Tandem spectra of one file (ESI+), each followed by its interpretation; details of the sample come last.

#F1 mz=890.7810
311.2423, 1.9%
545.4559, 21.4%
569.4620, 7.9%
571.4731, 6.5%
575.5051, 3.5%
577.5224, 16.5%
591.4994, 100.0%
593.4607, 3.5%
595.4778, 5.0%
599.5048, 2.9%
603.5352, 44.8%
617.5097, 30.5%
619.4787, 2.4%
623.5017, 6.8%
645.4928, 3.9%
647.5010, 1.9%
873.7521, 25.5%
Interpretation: Ion formula probably C55H104NO7+. It comes off at 574 s.
Peak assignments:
873.7521: C55H101O7+ (loss of NH3)
617.5097: C39H69O5+
603.5352: C39H71O4+
591.4994: C37H67O5+
577.5224: C37H69O4+
545.4559: C35H61O4+

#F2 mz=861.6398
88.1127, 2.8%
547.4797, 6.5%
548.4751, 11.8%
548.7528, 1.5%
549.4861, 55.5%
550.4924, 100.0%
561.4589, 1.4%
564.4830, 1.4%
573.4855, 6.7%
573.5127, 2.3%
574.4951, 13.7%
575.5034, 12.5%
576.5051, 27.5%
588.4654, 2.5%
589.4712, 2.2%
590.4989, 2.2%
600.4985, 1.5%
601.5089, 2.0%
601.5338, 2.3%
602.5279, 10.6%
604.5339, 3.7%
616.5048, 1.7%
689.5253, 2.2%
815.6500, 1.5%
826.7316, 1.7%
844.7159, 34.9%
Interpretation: Ion formula probably C53H90KO6+. It comes off at 576 s.
Peak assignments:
602.5279: C39H70O4+•
576.5051: C39H69K+•
575.5034: C37H67O4+
574.4951: C37H66O4+•
573.4855: C37H65O4+
549.4861: C35H65O4+
548.4751: C37H65K+•

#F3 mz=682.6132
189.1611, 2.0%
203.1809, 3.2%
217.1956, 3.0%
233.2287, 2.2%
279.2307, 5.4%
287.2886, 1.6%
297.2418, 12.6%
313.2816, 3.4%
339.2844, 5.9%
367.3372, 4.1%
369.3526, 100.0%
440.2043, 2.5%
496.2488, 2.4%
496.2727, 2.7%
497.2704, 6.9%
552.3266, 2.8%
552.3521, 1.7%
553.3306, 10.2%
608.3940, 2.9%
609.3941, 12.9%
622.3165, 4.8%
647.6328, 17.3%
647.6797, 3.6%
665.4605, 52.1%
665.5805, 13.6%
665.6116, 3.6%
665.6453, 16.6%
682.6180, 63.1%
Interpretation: Composition C45H80NO3+; not identified further. A better scan would help confirm this. It comes off at 578 s.

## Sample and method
Species named by the depositors: Homo sapiens
Method: reversed-phase LC-MS QTOF positive mode
Clinical group: Pre-diabetic
Neuropathy: Neuropathy
Project: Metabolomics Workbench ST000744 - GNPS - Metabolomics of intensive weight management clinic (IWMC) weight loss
